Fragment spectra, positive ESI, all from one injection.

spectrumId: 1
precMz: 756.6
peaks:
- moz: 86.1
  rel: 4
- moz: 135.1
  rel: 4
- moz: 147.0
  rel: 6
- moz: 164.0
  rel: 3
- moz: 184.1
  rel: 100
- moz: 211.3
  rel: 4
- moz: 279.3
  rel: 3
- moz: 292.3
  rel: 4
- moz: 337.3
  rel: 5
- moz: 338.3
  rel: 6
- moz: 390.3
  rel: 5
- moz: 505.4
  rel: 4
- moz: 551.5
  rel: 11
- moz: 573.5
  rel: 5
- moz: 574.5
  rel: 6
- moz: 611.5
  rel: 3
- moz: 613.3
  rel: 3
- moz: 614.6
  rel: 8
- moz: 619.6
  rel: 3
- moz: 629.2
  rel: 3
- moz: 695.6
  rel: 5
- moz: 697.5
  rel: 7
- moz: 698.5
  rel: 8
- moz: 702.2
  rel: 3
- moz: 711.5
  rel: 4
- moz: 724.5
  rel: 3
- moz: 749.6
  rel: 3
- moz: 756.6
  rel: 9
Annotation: Tentative composition C42H79NO8P+. tR 443 s.

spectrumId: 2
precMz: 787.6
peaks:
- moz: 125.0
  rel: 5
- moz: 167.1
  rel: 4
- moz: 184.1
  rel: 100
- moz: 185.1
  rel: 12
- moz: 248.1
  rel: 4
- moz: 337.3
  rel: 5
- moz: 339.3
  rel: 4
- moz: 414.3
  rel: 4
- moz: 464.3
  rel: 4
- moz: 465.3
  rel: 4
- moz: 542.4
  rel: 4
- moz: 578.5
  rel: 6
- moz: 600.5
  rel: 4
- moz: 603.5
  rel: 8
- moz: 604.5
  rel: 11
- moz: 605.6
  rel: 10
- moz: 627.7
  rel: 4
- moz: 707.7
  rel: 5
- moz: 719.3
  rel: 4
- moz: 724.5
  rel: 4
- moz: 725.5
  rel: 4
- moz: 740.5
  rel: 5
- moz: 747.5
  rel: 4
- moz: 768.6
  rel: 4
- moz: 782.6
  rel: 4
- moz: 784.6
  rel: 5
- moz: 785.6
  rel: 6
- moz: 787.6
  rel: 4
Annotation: Tentative composition C44H85NO8P+. What was isolated is the M+1 isotope of that ion. tR 444 s.

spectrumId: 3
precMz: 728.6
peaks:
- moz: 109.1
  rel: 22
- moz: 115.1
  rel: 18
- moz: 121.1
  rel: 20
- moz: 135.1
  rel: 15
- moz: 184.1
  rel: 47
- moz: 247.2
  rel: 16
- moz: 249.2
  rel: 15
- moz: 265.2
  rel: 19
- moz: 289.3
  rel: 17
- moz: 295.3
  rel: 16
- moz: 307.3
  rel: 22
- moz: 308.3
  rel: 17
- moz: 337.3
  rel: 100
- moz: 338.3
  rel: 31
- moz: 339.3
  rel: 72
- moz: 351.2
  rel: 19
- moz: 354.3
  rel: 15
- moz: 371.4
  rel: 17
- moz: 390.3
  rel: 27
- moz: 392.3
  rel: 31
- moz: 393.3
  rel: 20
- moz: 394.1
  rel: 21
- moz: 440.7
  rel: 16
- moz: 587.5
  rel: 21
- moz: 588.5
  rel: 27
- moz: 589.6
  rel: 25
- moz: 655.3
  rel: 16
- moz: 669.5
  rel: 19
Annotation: Tentative composition C41H79NO7P+. tR 456 s.

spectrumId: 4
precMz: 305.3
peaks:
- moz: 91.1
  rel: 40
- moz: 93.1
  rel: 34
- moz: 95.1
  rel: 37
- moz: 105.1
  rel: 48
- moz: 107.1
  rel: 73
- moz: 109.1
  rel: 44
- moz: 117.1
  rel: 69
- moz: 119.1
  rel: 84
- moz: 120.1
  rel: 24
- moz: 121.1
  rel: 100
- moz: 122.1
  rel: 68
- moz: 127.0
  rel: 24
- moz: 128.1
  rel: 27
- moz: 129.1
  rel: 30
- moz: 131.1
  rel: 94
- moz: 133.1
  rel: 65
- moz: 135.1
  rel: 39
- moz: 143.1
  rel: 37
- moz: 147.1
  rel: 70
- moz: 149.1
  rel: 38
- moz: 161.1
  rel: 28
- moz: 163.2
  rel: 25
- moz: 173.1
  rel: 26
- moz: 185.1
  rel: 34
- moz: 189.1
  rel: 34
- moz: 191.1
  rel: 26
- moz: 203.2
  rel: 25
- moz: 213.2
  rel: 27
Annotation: Tentative composition C20H33O2+. This scan alone may not settle the call. tR 465 s.

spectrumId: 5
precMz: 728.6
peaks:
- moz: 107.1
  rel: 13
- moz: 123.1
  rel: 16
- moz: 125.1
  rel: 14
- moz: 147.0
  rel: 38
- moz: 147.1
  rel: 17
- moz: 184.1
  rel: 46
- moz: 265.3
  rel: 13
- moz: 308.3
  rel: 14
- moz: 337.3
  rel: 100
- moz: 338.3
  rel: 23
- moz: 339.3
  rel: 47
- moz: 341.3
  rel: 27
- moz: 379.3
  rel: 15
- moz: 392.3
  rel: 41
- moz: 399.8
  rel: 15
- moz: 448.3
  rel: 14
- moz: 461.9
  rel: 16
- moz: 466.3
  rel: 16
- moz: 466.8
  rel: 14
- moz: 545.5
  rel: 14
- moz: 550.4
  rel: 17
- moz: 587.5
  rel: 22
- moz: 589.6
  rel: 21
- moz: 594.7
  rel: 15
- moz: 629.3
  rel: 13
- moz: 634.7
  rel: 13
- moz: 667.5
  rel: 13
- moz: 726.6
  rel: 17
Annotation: Tentative composition C41H79NO7P+. tR 467 s.

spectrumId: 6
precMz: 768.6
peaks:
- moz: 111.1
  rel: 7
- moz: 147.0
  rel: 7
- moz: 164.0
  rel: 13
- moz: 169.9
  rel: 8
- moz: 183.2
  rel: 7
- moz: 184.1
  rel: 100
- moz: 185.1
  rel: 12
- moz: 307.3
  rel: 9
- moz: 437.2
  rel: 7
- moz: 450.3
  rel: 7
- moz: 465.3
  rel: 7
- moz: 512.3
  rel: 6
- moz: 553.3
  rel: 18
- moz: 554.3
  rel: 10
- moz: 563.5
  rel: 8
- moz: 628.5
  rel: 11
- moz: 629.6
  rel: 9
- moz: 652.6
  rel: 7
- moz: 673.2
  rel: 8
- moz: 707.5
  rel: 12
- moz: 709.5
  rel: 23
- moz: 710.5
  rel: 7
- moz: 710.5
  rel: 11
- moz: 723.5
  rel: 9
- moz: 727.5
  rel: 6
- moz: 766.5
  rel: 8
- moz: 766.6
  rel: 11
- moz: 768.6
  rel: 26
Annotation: Likely the lipid PC O-36:4 (C44H83NO7P, [M]+). tR 473 s.

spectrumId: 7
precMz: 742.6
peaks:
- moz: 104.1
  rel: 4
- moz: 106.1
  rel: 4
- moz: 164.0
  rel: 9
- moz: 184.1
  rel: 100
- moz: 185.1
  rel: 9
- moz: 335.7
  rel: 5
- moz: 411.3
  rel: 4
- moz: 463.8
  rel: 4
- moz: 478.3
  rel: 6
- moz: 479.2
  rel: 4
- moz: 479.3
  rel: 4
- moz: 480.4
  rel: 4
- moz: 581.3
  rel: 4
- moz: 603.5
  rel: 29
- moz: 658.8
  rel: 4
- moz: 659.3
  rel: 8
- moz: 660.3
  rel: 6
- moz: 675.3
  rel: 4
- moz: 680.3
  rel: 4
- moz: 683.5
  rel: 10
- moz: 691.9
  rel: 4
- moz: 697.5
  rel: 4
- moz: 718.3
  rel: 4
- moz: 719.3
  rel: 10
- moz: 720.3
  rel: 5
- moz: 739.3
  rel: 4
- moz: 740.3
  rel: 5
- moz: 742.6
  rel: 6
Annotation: Tentative composition C42H81NO7P+. tR 480 s.

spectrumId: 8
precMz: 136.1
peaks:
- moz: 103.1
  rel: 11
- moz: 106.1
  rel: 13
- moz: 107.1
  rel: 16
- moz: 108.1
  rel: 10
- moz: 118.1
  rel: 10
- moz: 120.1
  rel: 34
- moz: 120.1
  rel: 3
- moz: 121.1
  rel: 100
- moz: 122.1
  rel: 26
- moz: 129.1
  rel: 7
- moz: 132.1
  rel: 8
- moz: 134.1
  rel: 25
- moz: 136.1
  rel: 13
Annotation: Composition C9H14N+; not identified further. This scan alone may not settle the call. tR 509 s.

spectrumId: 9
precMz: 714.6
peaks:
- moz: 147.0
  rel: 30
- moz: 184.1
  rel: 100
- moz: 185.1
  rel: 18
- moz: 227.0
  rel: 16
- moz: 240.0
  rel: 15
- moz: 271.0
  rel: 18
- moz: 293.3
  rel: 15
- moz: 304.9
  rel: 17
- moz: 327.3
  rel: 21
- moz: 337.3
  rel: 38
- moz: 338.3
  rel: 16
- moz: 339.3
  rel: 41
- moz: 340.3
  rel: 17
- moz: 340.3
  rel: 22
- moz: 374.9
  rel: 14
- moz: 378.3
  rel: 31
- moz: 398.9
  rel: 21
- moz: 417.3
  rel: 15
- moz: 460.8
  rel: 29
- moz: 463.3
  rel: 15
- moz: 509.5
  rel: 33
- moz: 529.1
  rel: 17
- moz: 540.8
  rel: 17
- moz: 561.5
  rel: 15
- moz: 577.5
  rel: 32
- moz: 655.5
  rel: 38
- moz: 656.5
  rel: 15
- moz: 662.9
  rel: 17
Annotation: Tentative composition C38H78NNaO7P+. Another ion of the same compound would help confirm this. tR 514 s.

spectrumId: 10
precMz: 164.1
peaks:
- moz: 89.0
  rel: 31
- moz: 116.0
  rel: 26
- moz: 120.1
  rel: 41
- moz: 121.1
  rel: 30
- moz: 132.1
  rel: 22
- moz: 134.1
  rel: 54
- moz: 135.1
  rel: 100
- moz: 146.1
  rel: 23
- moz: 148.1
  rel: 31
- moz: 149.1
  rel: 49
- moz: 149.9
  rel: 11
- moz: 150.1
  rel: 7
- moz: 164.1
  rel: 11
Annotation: Composition C11H18N+; not identified further. This scan alone may not settle the call. tR 519 s.

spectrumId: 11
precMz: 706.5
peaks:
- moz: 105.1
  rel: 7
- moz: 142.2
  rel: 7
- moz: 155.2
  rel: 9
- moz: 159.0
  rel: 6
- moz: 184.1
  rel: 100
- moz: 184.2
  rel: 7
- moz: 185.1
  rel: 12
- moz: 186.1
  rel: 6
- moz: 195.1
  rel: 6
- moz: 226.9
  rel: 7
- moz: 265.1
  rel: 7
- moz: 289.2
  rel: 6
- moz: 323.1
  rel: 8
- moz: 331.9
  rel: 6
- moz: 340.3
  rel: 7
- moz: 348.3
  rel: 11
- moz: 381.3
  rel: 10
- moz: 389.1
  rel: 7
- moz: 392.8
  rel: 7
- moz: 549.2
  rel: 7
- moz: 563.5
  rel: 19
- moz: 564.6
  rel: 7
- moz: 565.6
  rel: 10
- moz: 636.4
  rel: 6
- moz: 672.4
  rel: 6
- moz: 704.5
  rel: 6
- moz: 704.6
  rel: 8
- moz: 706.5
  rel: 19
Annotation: Likely the lipid PC 30:0 (C38H76NO8P, [M+H]+). This scan alone may not settle the call. tR 522 s.

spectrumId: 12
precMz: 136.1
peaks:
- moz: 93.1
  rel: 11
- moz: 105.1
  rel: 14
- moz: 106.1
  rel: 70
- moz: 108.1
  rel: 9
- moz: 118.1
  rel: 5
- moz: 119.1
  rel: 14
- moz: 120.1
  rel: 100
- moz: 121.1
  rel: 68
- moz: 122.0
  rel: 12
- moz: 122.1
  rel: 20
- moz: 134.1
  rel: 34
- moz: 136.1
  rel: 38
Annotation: Composition C9H14N+; not identified further. This scan alone may not settle the call. tR 542 s.

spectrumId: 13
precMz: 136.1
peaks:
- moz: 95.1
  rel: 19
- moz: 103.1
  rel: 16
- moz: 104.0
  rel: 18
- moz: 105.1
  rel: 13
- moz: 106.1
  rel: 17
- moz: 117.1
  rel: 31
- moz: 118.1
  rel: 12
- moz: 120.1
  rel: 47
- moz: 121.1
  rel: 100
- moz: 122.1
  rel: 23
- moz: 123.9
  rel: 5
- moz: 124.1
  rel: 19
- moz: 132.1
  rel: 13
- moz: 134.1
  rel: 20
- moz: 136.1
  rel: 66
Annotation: Composition C9H14N+; not identified further. This scan alone may not settle the call. tR 545 s.

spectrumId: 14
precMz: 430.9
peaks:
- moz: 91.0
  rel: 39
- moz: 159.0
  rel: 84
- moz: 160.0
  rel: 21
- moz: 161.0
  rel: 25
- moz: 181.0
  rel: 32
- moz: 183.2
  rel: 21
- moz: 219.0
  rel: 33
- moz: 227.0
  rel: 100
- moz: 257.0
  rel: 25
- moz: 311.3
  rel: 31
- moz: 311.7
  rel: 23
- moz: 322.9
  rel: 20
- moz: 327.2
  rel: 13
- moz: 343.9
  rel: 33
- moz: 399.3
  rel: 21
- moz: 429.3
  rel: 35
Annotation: Likely inorganic or metal-containing ion. tR 551 s.

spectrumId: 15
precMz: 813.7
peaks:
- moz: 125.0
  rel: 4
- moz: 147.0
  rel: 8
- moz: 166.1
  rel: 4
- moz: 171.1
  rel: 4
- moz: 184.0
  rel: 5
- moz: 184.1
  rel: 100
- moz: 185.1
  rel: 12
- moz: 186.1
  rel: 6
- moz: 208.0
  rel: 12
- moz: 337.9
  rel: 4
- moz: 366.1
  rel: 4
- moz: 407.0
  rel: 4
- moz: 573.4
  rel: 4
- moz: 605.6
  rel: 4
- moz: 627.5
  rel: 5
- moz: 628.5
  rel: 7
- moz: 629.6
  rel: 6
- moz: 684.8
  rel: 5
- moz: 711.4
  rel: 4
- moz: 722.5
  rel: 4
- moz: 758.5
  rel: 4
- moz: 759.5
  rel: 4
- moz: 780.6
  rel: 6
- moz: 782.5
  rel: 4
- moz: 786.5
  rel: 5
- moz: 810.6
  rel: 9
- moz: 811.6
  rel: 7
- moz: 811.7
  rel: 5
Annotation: Likely the lipid SM 42:2;O2 (C47H93N2O6P, [M+H]+). tR 554 s.

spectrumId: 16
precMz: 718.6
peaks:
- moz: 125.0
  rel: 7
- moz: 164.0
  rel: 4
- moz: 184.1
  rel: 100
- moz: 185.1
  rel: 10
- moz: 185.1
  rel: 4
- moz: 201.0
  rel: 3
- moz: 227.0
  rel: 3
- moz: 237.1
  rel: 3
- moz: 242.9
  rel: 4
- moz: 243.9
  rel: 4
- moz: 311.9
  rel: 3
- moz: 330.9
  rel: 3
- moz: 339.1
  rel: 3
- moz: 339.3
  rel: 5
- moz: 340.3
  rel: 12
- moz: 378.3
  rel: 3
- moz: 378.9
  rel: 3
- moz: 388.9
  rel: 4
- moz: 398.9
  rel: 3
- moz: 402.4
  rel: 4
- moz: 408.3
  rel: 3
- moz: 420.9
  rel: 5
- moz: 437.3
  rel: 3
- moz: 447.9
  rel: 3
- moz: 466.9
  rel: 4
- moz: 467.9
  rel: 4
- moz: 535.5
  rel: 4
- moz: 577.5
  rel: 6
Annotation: Likely the lipid PC O-32:1 (C40H80NO7P, [M+H]+). tR 559 s.

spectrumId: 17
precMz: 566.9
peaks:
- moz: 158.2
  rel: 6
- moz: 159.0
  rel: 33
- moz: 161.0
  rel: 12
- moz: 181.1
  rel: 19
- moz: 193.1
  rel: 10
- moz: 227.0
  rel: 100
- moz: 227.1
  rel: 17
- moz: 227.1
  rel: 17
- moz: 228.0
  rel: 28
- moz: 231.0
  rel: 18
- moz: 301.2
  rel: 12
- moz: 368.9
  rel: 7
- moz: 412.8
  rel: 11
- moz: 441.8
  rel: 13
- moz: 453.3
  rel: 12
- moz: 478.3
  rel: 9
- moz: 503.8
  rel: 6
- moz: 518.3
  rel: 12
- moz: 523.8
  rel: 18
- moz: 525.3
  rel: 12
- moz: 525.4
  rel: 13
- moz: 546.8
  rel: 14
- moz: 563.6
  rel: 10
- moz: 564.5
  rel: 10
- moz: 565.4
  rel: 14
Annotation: Likely salt cluster ion: C8O8F12Na5+. This scan alone may not settle the call. tR 561 s.

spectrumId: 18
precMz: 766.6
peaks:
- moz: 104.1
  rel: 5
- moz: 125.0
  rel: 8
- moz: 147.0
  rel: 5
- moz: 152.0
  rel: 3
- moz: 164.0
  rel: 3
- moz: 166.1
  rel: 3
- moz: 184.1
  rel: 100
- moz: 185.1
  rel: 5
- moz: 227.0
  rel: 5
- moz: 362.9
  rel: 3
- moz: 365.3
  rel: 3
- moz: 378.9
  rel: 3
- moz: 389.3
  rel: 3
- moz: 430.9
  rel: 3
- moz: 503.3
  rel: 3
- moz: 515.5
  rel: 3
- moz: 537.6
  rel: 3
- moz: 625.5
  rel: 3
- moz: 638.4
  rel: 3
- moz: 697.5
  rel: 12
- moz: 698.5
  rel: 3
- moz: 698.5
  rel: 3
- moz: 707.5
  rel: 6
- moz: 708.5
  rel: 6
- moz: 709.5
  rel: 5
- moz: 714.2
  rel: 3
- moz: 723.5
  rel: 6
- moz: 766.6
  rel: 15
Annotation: Tentative composition C44H81NO7P+. Likely class: Glycerophospholipids. tR 566 s.

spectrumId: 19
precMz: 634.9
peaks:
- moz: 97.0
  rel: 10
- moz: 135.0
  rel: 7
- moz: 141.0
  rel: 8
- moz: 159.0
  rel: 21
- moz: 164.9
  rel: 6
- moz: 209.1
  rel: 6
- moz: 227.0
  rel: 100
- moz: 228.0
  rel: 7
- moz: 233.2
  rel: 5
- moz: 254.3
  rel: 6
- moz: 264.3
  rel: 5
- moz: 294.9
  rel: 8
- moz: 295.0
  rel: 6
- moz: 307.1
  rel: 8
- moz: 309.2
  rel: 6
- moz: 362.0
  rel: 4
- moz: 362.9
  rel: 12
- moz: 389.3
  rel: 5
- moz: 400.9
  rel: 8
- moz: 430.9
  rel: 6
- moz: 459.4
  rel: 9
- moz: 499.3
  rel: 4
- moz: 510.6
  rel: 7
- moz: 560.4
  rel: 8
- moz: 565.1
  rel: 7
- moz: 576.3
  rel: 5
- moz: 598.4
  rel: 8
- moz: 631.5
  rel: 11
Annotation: Likely inorganic or metal-containing ion. This scan alone may not settle the call. tR 573 s.

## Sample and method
Organism or sample type: Homo sapiens
Mass spectrometer: maXis
Study design: Longitudinal sputum samples from cystic fibrosis patients were profiled by untargeted LC-MS/MS to see how the sputum metabolome changes through pulmonary exacerbation, treatment and stable periods. The design also examines patient-to-patient variation, including one patient followed over several exacerbations.
Sample metadata: material: sputum; extract: ethyl acetate then methanol; clinical group: cystic fibrosis; method: Bruker maXis qTOF, positive mode, LC-MS/MS
Project: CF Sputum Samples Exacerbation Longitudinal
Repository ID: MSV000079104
